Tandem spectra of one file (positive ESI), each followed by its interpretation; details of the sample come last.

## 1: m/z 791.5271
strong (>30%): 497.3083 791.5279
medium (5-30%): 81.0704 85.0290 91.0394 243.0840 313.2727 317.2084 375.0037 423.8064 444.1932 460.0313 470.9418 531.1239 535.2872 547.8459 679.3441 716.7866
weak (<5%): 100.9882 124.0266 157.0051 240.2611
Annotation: By mass alone: 91.0394 C3H7O3+, 85.0290 C4H5O2+, 81.0704 C6H9+. It comes off at 816 s.

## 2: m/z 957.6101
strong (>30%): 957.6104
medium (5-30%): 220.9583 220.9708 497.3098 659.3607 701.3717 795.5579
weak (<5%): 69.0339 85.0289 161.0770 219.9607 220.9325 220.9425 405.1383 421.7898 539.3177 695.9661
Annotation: Precursor loses C6H10O5 to 795.5579. By mass alone: 85.0289 C4H5O2+, 69.0339 C4H5O+. It comes off at 817 s.

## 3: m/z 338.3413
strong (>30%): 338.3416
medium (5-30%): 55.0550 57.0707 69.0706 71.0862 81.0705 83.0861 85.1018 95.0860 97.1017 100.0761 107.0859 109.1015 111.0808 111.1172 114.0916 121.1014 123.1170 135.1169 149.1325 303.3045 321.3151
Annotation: Likely formula C22H43NO ([M+H]+, ion C22H44NO+). Class: Fatty Acyls. (p = 0.96). It comes off at 820 s.
Annotated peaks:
55.0550 = C4H7+
57.0707 = C4H9+
69.0706 = C5H9+
71.0862 = C5H11+
81.0705 = C6H9+
83.0861 = C6H11+
85.1018 = C6H13+
95.0860 = C7H11+
97.1017 = C7H13+
100.0761 = C5H10NO+
107.0859 = C8H11+
109.1015 = C8H13+
111.0808 = C7H11O+
111.1172 = C8H15+
114.0916 = C6H12NO+
121.1014 = C9H13+
123.1170 = C9H15+
135.1169 = C10H15+
149.1325 = C11H17+
303.3045 = C22H39+
321.3151 = C22H41O+
338.3416 = C22H44NO+ (precursor)

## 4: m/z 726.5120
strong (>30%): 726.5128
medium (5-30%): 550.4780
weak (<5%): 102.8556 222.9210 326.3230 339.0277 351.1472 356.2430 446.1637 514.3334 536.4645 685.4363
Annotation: Best ion formula, uncertain: C38H73NNaO10+. This scan alone may not settle the call. It comes off at 821 s.

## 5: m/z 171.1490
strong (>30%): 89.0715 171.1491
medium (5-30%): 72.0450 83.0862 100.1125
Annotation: Likely formula C9H18N2O ([M+H]+, ion C9H19N2O+). (p = 0.89). It comes off at 821 s.
Annotated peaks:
72.0450 = C3H6NO+
83.0862 = C6H11+
89.0715 = C3H9N2O+
100.1125 = C6H14N+
171.1491 = C9H19N2O+ (precursor)
Structure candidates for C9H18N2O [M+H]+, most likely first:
0.28 3-Cyclohexyl-1,1-dimethylurea, CN(C)C(=O)NC1CCCCC1
0.72 something else

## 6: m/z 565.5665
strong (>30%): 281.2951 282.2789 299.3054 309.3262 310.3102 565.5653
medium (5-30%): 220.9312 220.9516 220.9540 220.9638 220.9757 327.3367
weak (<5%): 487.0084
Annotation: Likely N-[2-(hexadecanoylamino)ethyl]octadecanamide, CCCCCCCCCCCCCCCCCC(=O)NCCNC(=O)CCCCCCCCCCCCCCC or a close isomer (C36H72N2O2, [M+H]+). (p = 0.72). It comes off at 822 s.
Annotated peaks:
281.2951 = C18H37N2+
282.2789 = C18H36NO+
299.3054 = C18H39N2O+
309.3262 = C20H41N2+
310.3102 = C20H40NO+
327.3367 = C20H43N2O+
565.5653 = C36H73N2O2+ (precursor)
Structure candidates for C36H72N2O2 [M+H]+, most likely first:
0.72 N-[2-(hexadecanoylamino)ethyl]octadecanamide, CCCCCCCCCCCCCCCCCC(=O)NCCNC(=O)CCCCCCCCCCCCCCC
0.28 something else

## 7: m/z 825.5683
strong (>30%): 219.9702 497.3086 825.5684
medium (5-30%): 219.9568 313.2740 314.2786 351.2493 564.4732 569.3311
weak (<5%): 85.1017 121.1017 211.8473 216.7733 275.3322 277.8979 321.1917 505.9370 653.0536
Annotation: By mass alone: 121.1017 C9H13+, 85.1017 C6H13+. It comes off at 824 s.

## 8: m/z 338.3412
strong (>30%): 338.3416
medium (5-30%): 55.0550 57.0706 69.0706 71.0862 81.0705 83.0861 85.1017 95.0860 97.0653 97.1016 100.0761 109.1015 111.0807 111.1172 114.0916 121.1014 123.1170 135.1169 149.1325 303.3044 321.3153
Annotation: Likely formula C22H43NO ([M+H]+, ion C22H44NO+). Class: Fatty Acyls. (p = 0.96). It comes off at 825 s.
Annotated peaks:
55.0550 = C4H7+
57.0706 = C4H9+
69.0706 = C5H9+
71.0862 = C5H11+
81.0705 = C6H9+
83.0861 = C6H11+
85.1017 = C6H13+
95.0860 = C7H11+
97.0653 = C6H9O+
97.1016 = C7H13+
100.0761 = C5H10NO+
109.1015 = C8H13+
111.0807 = C7H11O+
111.1172 = C8H15+
114.0916 = C6H12NO+
121.1014 = C9H13+
123.1170 = C9H15+
135.1169 = C10H15+
149.1325 = C11H17+
303.3044 = C22H39+
321.3153 = C22H41O+
338.3416 = C22H44NO+ (precursor)

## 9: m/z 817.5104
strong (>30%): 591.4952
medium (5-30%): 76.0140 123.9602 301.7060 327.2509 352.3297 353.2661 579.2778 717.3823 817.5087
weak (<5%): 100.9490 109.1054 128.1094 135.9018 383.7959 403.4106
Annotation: Probably SQDG 32:0, C41H78O12S, as [M+Na]+. Another ion of the same compound would help confirm this. (p = 0.77). It comes off at 826 s.
Annotated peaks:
327.2509 = C17H36NaO4+
353.2661 = C19H38NaO4+
817.5087 = C41H78NaO12S+ (precursor)

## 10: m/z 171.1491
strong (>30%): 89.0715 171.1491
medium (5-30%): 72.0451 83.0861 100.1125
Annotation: Likely formula C9H18N2O ([M+H]+, ion C9H19N2O+). (p = 0.90). It comes off at 828 s.
Annotated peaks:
72.0451 = C3H6NO+
83.0861 = C6H11+
89.0715 = C3H9N2O+
100.1125 = C6H14N+
171.1491 = C9H19N2O+ (precursor)
Structure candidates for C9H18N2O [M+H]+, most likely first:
0.28 3-Cyclohexyl-1,1-dimethylurea, CN(C)C(=O)NC1CCCCC1
0.72 something else

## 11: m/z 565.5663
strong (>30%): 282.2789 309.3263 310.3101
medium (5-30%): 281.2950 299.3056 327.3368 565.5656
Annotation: Likely N-[2-(hexadecanoylamino)ethyl]octadecanamide, CCCCCCCCCCCCCCCCCC(=O)NCCNC(=O)CCCCCCCCCCCCCCC or a close isomer (C36H72N2O2, [M+H]+). Class: Fatty Acyls. (p = 0.73). It comes off at 828 s.
Annotated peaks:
281.2950 = C18H37N2+
282.2789 = C18H36NO+
299.3056 = C18H39N2O+
309.3263 = C20H41N2+
310.3101 = C20H40NO+
327.3368 = C20H43N2O+
565.5656 = C36H73N2O2+ (precursor)
Structure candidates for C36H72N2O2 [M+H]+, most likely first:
0.73 N-[2-(hexadecanoylamino)ethyl]octadecanamide, CCCCCCCCCCCCCCCCCC(=O)NCCNC(=O)CCCCCCCCCCCCCCC
0.27 something else

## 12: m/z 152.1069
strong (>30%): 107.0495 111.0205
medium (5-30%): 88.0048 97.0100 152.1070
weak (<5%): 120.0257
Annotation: Best ion formula, uncertain: C9H14NO+. Much of the strong signal is not assigned to this ion. It comes off at 828 s.

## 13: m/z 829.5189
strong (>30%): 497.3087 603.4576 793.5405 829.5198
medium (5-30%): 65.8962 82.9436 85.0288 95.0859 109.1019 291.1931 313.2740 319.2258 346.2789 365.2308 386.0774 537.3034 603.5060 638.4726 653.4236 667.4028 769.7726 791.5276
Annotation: By mass alone: 95.0859 C7H11+, 85.0288 C4H5O2+. It comes off at 830 s.

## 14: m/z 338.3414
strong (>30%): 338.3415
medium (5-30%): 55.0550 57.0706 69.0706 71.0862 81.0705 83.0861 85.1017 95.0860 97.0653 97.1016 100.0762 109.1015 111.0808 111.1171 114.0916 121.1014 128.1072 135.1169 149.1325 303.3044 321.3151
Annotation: Likely formula C22H43NO ([M+H]+, ion C22H44NO+). Class: Fatty Acyls. (p = 0.96). It comes off at 831 s.
Annotated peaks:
55.0550 = C4H7+
57.0706 = C4H9+
69.0706 = C5H9+
71.0862 = C5H11+
81.0705 = C6H9+
83.0861 = C6H11+
85.1017 = C6H13+
95.0860 = C7H11+
97.0653 = C6H9O+
97.1016 = C7H13+
100.0762 = C5H10NO+
109.1015 = C8H13+
111.0808 = C7H11O+
111.1171 = C8H15+
114.0916 = C6H12NO+
121.1014 = C9H13+
128.1072 = C7H14NO+
135.1169 = C10H15+
149.1325 = C11H17+
303.3044 = C22H39+
321.3151 = C22H41O+
338.3415 = C22H44NO+ (precursor)

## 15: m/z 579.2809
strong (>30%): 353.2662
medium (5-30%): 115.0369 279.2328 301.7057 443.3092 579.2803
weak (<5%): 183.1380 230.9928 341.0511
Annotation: A weak lead: SQMG 16:0, C25H48O11S, [M+Na]+. (p = 0.55). It comes off at 831 s.
Annotated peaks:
115.0369 = C3H8NaO3+
183.1380 = C11H19O2+
279.2328 = C18H31O2+
341.0511 = C9H18NaO10S+
353.2662 = C19H38NaO4+
579.2803 = C25H48NaO11S+ (precursor)

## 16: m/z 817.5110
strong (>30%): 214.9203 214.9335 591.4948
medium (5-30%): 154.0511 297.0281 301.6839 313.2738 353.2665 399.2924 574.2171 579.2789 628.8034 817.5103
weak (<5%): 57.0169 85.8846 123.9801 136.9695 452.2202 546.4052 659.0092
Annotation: Best ion formula, uncertain: C41H78NaO12S+. This scan alone may not settle the call. It comes off at 833 s.

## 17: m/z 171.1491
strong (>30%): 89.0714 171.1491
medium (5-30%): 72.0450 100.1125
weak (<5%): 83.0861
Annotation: Likely formula C9H18N2O ([M+H]+, ion C9H19N2O+). (p = 0.89). It comes off at 834 s.
Annotated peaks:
72.0450 = C3H6NO+
83.0861 = C6H11+
89.0714 = C3H9N2O+
100.1125 = C6H14N+
171.1491 = C9H19N2O+ (precursor)
Structure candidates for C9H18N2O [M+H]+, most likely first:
0.28 3-Cyclohexyl-1,1-dimethylurea, CN(C)C(=O)NC1CCCCC1
0.72 something else

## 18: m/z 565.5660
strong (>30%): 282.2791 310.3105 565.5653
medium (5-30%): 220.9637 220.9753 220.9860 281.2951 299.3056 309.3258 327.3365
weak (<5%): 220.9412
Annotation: Likely N-[2-(hexadecanoylamino)ethyl]octadecanamide, CCCCCCCCCCCCCCCCCC(=O)NCCNC(=O)CCCCCCCCCCCCCCC or a close isomer (C36H72N2O2, [M+H]+). (p = 0.72). It comes off at 835 s.
Annotated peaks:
281.2951 = C18H37N2+
282.2791 = C18H36NO+
299.3056 = C18H39N2O+
310.3105 = C20H40NO+
565.5653 = C36H73N2O2+ (precursor)
Structure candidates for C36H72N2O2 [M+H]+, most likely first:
0.72 N-[2-(hexadecanoylamino)ethyl]octadecanamide, CCCCCCCCCCCCCCCCCC(=O)NCCNC(=O)CCCCCCCCCCCCCCC
0.28 something else

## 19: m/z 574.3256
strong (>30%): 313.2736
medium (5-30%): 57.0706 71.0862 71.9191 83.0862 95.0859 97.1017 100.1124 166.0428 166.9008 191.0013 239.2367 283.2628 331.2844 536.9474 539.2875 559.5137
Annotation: A weak lead: SQMG 16:0, C25H48O11S, [M+NH4]+. (p = 0.55). It comes off at 836 s.
Annotated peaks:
57.0706 = C4H9+
71.0862 = C5H11+
83.0862 = C6H11+
95.0859 = C7H11+
97.1017 = C7H13+
191.0013 = C6H7O5S+
239.2367 = C16H31O+
283.2628 = C18H35O2+
313.2736 = C19H37O3+
331.2844 = C19H39O4+

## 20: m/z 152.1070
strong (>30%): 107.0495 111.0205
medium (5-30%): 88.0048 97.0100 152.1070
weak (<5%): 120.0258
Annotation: Best ion formula, uncertain: C9H14NO+. Much of the strong signal is not assigned to this ion. It comes off at 836 s.

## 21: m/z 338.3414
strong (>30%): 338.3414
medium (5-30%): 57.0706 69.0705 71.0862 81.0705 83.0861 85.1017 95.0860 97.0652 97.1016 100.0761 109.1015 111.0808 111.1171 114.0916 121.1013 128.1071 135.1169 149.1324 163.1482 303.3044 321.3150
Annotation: Likely formula C22H43NO ([M+H]+, ion C22H44NO+). Class: Fatty Acyls. (p = 0.95). It comes off at 837 s.
Annotated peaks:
57.0706 = C4H9+
69.0705 = C5H9+
71.0862 = C5H11+
81.0705 = C6H9+
83.0861 = C6H11+
85.1017 = C6H13+
95.0860 = C7H11+
97.0652 = C6H9O+
97.1016 = C7H13+
100.0761 = C5H10NO+
109.1015 = C8H13+
111.0808 = C7H11O+
111.1171 = C8H15+
114.0916 = C6H12NO+
121.1013 = C9H13+
128.1071 = C7H14NO+
135.1169 = C10H15+
149.1324 = C11H17+
163.1482 = C12H19+
303.3044 = C22H39+
321.3150 = C22H41O+
338.3414 = C22H44NO+ (precursor)

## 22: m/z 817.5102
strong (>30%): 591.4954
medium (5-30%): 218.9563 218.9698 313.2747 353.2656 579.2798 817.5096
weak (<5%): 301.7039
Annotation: A weak lead: SQDG 32:0, C41H78O12S, [M+Na]+. (p = 0.55). It comes off at 839 s.
Annotated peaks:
313.2747 = C19H37O3+
817.5096 = C41H78NaO12S+ (precursor)

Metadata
Source given for the study: environmental samples
Study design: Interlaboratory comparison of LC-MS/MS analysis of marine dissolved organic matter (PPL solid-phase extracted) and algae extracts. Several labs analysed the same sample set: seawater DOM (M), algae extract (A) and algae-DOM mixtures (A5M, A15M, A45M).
Extract: PPL solid-phase extraction
Method: laboratory 8
Material: algae extract
Title: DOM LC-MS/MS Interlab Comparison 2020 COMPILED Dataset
